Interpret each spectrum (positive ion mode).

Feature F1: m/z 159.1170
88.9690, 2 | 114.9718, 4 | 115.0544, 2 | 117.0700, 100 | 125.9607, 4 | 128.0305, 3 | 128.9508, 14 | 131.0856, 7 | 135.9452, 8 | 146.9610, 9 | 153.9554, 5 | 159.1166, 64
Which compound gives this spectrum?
Fragments with one fitting formula: 131.0856 C10H11+, 117.0700 C9H9+. No confident formula. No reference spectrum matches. RT = 4.3 min

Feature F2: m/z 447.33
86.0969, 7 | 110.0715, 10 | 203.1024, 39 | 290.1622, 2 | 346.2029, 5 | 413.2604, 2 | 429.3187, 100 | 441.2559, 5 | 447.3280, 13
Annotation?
Fragments with one fitting formula: 110.0715 C5H8N3+, 86.0969 C5H12N+. No confident formula. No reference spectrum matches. RT = 4.3 min

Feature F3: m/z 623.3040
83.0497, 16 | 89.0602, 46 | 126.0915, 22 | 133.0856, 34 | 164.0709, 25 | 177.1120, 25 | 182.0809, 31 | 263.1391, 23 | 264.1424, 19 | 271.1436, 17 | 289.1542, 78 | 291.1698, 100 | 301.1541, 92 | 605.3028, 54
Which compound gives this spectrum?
Fragments with one fitting formula: 126.0915 C7H12NO+, 89.0602 C4H9O2+, 83.0497 C5H7O+. No confident formula. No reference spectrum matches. RT = 4.3 min

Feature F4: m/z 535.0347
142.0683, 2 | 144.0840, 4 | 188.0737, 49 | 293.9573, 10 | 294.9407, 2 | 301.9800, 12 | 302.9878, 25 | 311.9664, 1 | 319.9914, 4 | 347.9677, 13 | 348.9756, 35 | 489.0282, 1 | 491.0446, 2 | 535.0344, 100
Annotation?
No confident formula. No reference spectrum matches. RT = 4.3 min

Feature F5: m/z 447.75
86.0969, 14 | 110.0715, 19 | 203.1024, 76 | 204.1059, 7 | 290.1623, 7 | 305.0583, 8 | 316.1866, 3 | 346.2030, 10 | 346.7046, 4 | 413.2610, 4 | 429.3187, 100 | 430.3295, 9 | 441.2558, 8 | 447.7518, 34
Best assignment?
Fragments with one fitting formula: 110.0715 C5H8N3+, 86.0969 C5H12N+. No confident formula. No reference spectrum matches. RT = 4.4 min

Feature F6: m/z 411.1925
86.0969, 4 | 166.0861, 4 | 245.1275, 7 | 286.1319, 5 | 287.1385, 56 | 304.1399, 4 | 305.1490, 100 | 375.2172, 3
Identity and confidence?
No confident formula. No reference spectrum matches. RT = 4.4 min

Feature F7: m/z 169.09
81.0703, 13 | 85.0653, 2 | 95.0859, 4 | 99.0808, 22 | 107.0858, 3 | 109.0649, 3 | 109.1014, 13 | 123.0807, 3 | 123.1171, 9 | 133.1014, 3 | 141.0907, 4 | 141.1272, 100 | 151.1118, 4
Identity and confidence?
No confident formula. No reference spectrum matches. RT = 4.4 min

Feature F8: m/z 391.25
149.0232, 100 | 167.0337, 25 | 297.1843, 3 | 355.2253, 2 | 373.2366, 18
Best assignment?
No confident formula. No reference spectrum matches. RT = 4.4 min

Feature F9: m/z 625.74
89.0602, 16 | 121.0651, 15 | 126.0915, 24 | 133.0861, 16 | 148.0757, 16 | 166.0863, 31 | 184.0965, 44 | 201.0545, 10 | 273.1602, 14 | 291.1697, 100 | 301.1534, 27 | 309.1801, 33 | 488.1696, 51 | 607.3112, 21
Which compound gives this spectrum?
Fragments with one fitting formula: 133.0861 C6H13O3+, 126.0915 C7H12NO+, 121.0651 C8H9O+, 89.0602 C4H9O2+. No confident formula. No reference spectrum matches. RT = 4.4 min

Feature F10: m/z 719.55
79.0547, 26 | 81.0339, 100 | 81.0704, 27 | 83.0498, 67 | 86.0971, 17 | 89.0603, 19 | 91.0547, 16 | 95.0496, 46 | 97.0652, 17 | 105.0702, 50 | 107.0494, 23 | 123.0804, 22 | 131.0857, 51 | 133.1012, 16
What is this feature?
Fragments with one fitting formula: 133.1012 C10H13+, 131.0857 C10H11+, 123.0804 C8H11O+, 107.0494 C7H7O+, 105.0702 C8H9+, 97.0652 C6H9O+, 95.0496 C6H7O+, 91.0547 C7H7+, 89.0603 C4H9O2+, 86.0971 C5H12N+, 83.0498 C5H7O+, 81.0704 C6H9+, 81.0339 C5H5O+, 79.0547 C6H7+. No confident formula. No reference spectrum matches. RT = 4.5 min

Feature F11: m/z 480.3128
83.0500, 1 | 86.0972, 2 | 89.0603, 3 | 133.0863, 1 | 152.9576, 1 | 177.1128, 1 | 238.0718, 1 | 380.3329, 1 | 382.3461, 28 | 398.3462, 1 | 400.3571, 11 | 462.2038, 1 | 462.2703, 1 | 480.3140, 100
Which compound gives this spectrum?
Fragments with one fitting formula: 89.0603 C4H9O2+. No confident formula. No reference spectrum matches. RT = 4.5 min

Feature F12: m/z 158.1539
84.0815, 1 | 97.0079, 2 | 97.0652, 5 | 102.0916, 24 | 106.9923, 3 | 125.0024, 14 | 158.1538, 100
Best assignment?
Fragments with one fitting formula: 102.0916 C5H12NO+, 84.0815 C5H10N+. No confident formula. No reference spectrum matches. RT = 4.5 min

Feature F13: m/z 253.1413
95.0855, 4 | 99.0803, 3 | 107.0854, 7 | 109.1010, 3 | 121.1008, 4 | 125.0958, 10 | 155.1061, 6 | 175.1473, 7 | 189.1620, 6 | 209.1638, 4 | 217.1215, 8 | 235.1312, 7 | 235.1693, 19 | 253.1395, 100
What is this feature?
Fragments with one fitting formula: 121.1008 C9H13+, 109.1010 C8H13+, 99.0803 C6H11O+, 95.0855 C7H11+. No confident formula. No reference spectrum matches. RT = 4.5 min

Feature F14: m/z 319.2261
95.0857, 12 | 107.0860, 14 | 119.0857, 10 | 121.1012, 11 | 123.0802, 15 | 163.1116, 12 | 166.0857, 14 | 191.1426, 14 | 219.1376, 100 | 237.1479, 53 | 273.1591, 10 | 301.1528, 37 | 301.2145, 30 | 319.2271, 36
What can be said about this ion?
Fragments with one fitting formula: 163.1116 C11H15O+, 123.0802 C8H11O+, 121.1012 C9H13+, 119.0857 C9H11+, 107.0860 C8H11+, 95.0857 C7H11+. No confident formula. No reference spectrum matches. RT = 4.5 min

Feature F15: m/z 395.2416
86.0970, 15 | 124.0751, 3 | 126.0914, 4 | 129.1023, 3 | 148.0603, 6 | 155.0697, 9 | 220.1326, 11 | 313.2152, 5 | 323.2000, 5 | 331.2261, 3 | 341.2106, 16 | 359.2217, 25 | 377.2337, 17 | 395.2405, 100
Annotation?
Fragments with one fitting formula: 129.1023 C6H13N2O+, 126.0914 C7H12NO+, 86.0970 C5H12N+. No confident formula. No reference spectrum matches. RT = 4.5 min

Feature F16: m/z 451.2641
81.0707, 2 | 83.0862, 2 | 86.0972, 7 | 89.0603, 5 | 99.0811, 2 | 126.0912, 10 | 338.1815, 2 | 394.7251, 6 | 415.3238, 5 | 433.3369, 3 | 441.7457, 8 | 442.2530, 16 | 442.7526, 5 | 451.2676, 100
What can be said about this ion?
Fragments with one fitting formula: 126.0912 C7H12NO+, 99.0811 C6H11O+, 89.0603 C4H9O2+, 83.0862 C6H11+. No confident formula. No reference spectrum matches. RT = 4.6 min

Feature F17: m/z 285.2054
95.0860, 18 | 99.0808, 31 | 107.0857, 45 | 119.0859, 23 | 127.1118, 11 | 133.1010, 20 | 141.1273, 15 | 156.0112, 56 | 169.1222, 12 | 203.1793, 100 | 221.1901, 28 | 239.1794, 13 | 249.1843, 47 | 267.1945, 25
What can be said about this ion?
Fragments with one fitting formula: 169.1222 C10H17O2+, 141.1273 C9H17O+, 127.1118 C8H15O+, 107.0857 C8H11+, 99.0808 C6H11O+, 95.0860 C7H11+. No confident formula. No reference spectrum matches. RT = 4.6 min

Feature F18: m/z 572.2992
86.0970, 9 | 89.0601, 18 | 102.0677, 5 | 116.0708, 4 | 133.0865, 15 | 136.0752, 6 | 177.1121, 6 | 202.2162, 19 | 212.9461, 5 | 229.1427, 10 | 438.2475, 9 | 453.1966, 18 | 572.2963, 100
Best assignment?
Fragments with one fitting formula: 133.0865 C6H13O3+, 116.0708 C5H10NO2+, 89.0601 C4H9O2+, 86.0970 C5H12N+. No confident formula. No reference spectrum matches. RT = 4.6 min

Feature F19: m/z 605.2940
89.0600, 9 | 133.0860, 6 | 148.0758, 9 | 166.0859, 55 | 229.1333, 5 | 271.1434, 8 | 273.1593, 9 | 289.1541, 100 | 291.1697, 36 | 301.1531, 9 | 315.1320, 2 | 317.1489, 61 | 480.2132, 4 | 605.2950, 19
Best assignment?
Fragments with one fitting formula: 133.0860 C6H13O3+, 89.0600 C4H9O2+. No confident formula. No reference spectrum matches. RT = 4.6 min

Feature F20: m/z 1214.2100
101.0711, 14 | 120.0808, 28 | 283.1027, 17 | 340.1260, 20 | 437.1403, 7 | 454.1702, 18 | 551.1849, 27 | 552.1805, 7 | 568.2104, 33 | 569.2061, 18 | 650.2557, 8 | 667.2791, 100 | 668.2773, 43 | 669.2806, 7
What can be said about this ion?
Fragments with one fitting formula: 120.0808 C8H10N+, 101.0711 C4H9N2O+. No confident formula. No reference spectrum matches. RT = 4.7 min

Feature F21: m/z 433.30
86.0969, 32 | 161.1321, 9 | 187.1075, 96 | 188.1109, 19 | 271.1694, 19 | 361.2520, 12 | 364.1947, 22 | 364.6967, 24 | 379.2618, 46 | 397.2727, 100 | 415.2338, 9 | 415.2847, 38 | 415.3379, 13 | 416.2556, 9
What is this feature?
Fragments with one fitting formula: 161.1321 C12H17+, 86.0969 C5H12N+. No confident formula. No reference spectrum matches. RT = 4.7 min

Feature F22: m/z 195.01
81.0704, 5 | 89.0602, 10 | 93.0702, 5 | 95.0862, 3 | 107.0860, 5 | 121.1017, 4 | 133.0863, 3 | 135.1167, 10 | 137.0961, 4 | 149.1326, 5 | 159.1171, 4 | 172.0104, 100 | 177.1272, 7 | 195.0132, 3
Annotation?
No confident formula. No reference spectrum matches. RT = 4.7 min

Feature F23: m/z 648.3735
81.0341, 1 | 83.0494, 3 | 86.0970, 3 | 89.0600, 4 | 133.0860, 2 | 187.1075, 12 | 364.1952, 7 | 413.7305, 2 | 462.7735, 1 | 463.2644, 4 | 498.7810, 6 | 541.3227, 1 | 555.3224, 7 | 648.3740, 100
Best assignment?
Fragments with one fitting formula: 133.0860 C6H13O3+, 89.0600 C4H9O2+, 86.0970 C5H12N+, 83.0494 C5H7O+, 81.0341 C5H5O+. No confident formula. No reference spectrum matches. RT = 4.7 min

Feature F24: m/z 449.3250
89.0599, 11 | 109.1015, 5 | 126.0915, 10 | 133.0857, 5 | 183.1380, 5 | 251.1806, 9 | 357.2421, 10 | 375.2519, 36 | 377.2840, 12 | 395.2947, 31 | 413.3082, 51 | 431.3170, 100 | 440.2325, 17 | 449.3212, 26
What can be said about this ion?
Fragments with one fitting formula: 133.0857 C6H13O3+, 126.0915 C7H12NO+, 109.1015 C8H13+, 89.0599 C4H9O2+. No confident formula. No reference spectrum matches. RT = 4.8 min

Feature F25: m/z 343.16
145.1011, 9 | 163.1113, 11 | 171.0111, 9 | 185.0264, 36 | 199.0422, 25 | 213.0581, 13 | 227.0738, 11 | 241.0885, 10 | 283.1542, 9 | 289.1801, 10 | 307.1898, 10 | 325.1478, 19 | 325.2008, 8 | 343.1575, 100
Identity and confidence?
No confident formula. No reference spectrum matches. RT = 4.8 min

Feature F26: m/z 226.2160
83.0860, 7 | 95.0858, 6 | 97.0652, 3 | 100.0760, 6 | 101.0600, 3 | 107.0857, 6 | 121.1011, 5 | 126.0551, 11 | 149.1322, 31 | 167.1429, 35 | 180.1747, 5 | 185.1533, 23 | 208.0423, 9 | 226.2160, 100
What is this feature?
Fragments with one fitting formula: 167.1429 C11H19O+, 100.0760 C5H10NO+, 97.0652 C6H9O+, 95.0858 C7H11+, 83.0860 C6H11+. No confident formula. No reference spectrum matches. RT = 4.8 min

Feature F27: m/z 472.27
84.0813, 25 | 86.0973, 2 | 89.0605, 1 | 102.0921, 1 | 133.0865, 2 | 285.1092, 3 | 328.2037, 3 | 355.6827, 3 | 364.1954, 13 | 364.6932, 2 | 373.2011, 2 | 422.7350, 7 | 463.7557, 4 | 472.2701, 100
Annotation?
Fragments with one fitting formula: 133.0865 C6H13O3+, 84.0813 C5H10N+. No confident formula. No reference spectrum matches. RT = 4.8 min

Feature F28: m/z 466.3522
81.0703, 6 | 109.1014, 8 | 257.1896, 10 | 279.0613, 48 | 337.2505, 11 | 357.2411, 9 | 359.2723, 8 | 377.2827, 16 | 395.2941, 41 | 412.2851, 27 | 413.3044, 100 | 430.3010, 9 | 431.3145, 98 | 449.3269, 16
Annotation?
Fragments with one fitting formula: 109.1014 C8H13+, 81.0703 C6H9+. No confident formula. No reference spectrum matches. RT = 4.8 min

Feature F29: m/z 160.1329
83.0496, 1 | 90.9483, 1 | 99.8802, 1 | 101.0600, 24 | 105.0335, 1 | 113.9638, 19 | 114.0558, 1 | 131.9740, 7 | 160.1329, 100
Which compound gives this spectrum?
Fragments with one fitting formula: 101.0600 C5H9O2+. No confident formula. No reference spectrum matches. RT = 4.8 min

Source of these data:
Species: Homo sapiens
Acquired on: Q Exactive
Sample metadata: material: feces; method: Q Exactive
Title: AMG SeedGrant
